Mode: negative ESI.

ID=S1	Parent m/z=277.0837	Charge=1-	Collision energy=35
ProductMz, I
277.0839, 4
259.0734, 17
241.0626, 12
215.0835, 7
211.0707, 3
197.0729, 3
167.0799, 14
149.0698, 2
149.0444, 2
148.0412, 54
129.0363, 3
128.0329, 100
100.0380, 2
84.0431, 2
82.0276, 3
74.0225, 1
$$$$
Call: Losses from the precursor: H2O to 259.0734, 2 H2O to 241.0626, C5H7NO3 to 148.0412. Formula: undetermined. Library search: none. Observed at 373 s.

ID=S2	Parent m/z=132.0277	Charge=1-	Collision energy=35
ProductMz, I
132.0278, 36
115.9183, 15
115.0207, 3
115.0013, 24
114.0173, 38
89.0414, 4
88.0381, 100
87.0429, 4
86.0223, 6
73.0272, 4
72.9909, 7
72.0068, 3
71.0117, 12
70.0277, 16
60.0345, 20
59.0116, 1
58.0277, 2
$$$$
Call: Probably not a sample metabolite as such: magnesium adduct ion, MgC4H7NONa-. Observed at 379 s.

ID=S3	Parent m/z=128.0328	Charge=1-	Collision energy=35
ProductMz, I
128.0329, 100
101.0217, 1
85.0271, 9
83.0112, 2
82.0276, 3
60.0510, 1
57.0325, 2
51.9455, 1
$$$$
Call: Losses from the precursor: HCN to 101.0217, HNCO to 85.0271, CH3NO to 83.0112, CH2O2 to 82.0276. Formula: undetermined. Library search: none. Observed at 390 s.

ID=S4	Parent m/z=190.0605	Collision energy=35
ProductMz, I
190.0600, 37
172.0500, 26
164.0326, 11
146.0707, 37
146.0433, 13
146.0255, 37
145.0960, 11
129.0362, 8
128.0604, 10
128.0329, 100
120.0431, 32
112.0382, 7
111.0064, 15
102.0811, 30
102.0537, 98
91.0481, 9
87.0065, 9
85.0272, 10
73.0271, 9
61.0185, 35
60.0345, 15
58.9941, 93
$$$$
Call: Losses from the precursor: H2O to 172.0500, CO2 to 146.0707, C5H7NO3 to 61.0185. Formula: undetermined. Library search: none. Observed at 392 s.

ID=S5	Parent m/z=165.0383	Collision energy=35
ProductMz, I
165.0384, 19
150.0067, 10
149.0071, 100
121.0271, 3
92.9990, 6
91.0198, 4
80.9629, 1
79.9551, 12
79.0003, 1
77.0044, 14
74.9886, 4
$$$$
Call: Tentative formulas, best first: C9H9OS-, score 0.26. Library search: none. Observed at 400 s.

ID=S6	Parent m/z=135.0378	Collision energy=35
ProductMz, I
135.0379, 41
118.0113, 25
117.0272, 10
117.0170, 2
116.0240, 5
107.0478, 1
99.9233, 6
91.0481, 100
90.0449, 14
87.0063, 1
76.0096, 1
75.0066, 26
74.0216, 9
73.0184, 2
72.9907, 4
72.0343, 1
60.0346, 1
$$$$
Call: Losses from the precursor: CO2 to 91.0481. Formula: undetermined. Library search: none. The spectrum may be mixed. Observed at 404 s.

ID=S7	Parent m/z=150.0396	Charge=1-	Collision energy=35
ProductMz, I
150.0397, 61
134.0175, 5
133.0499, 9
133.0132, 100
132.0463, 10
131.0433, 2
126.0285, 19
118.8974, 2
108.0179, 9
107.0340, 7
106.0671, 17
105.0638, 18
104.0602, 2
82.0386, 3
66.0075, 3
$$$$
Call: Losses from the precursor: NH3 to 133.0132. Formula: undetermined. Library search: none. Observed at 408 s.

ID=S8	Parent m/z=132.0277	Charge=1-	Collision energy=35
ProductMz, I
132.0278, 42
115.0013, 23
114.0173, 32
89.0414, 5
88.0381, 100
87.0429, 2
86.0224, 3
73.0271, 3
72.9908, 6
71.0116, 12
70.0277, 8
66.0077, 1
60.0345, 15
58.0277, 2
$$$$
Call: Probably not a sample metabolite as such: magnesium adduct ion, MgC4H7NONa-. Observed at 413 s.

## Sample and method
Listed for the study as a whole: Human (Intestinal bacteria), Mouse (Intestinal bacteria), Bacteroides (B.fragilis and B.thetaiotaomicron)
Instrument: Thermo Q-Exactive HF
Method: HILIC-HRMS
Time: 24 h
Material: microbial cells
Treatment: 13C-labelled inulin tracer
Title: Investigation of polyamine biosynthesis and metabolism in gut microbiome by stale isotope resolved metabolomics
